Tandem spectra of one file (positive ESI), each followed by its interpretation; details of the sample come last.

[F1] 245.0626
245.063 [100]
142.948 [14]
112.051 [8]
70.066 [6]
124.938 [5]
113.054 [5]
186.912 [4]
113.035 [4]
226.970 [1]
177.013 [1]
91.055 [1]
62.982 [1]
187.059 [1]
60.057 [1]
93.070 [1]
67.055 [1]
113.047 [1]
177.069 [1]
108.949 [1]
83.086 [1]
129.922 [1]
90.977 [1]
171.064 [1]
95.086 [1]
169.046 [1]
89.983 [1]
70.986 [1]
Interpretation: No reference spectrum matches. No confident formula. Low-mass fragments fit 113.035 C4H5N2O2+, 93.070 C7H9+, 91.055 C7H7+, 67.055 C5H7+. Eluted at 24 s.

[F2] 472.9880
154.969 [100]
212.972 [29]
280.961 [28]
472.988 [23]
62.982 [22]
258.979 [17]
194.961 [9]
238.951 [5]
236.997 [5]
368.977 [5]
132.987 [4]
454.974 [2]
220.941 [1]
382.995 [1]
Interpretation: Reads as inorganic or metal-containing ion. Estimated probability 0.80. Eluted at 19 s.

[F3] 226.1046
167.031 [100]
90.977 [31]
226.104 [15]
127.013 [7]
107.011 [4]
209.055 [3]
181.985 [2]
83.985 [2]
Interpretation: Ion formula probably C9H17NNaO4+. Estimated probability 0.76. Eluted at 18 s.
Peaks:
167.031 C6H8NaO4+ (loss of C3H9N)
226.104 C9H17NNaO4+ (precursor)

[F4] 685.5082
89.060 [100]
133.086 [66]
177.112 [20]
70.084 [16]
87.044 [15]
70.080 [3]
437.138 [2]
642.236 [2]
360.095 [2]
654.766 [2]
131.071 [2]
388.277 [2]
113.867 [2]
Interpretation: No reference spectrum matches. Candidate ion formulas, none certain: C35H73O12+ (score 0.58, explains 69%). If right, neutral C35H72O12, [M+H]+. If C35H73O12+: main product ions: 89.060 C4H9O2+, 87.044 C4H7O2+. Eluted at 12 s.

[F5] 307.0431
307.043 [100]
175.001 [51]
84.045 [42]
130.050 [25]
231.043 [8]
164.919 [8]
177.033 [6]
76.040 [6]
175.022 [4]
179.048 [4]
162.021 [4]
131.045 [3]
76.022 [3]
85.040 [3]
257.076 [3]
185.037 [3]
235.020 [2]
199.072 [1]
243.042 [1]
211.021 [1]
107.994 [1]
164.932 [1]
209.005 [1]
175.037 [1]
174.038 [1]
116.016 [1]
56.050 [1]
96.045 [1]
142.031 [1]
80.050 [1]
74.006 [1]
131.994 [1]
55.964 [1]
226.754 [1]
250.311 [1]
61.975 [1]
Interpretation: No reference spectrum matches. Candidate ion formulas, none certain: C8H12N4O7P+ (score 0.39, explains 67%). Neutral losses: C5H8O4 to 175.001. Low-mass fragments fit 130.050 C5H8NO3+, 85.040 C3H5N2O+, 84.045 C4H6NO+, 76.040 C2H6NO2+. Commonly read as 84.045 (glutamate or glutamine fragment), though other structures fit. Eluted at 26 s.

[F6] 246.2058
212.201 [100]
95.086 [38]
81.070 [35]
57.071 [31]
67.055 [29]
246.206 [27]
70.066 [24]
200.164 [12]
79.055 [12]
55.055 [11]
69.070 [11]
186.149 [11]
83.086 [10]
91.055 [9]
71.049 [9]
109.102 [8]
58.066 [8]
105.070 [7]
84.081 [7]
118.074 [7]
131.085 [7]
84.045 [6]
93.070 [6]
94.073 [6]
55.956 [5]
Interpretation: Ion formula C13H28NO3+; adduct and structure open. Estimated probability 0.99. Eluted at 9 s.
Peaks:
55.055 C4H7+ (loss of C9H21NO3)
57.071 C4H9+ (loss of C9H19NO3)
58.066 C3H8N+ (loss of C10H20O3)
67.055 C5H7+ (loss of C8H21NO3)
69.070 C5H9+ (loss of C8H19NO3)
70.066 C4H8N+ (loss of C9H20O3)
71.049 C4H7O+ (loss of C9H21NO2)
79.055 C6H7+ (loss of C7H21NO3)
81.070 C6H9+ (loss of C7H19NO3)
83.086 C6H11+ (loss of C7H17NO3)
84.045 C4H6NO+ (loss of C9H22O2)
84.081 C5H10N+ (loss of C8H18O3)
91.055 C7H7+ (loss of C6H21NO3)
93.070 C7H9+ (loss of C6H19NO3)
95.086 C7H11+ (loss of C6H17NO3)
105.070 C8H9+ (loss of C5H19NO3)
109.102 C8H13+ (loss of C5H15NO3)
131.085 C10H11+ (loss of C3H17NO3)
186.149 C10H20NO2+ (loss of C3H8O)
200.164 C11H22NO2+ (loss of C2H6O)
246.206 C13H28NO3+ (precursor)

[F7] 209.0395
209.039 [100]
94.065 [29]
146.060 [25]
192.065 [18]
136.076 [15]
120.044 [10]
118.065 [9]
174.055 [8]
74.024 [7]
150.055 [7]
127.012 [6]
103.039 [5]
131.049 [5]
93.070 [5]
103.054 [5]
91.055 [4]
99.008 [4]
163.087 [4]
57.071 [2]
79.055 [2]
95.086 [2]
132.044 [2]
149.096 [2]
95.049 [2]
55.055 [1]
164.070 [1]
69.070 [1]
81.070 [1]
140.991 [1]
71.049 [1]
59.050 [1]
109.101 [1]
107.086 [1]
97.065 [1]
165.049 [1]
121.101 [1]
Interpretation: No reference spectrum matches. No confident formula. Low-mass fragments fit 118.065 C8H8N+, 103.054 C8H7+, 95.049 C6H7O+, 94.065 C6H8N+, 93.070 C7H9+, 91.055 C7H7+, 79.055 C6H7+, 74.024 C2H4NO2+, 55.055 C4H7+. Commonly read as 91.055 (benzyl or tropylium), though other structures fit. Eluted at 24 s.

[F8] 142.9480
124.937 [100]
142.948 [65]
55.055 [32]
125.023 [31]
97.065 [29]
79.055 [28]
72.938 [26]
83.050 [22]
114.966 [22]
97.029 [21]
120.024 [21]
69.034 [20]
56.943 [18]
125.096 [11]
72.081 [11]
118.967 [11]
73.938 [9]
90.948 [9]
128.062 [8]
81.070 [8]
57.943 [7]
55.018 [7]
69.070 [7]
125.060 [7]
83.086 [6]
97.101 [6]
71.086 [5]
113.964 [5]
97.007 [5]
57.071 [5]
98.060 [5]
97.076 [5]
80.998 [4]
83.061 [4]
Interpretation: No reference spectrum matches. No confident formula. Neutral losses: H2O to 124.937. Eluted at 26 s.

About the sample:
Acquired on: q-exactive plus
Study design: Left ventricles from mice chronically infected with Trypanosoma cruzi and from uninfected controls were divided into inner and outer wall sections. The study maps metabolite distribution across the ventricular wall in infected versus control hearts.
Run type: pooled QC
Study: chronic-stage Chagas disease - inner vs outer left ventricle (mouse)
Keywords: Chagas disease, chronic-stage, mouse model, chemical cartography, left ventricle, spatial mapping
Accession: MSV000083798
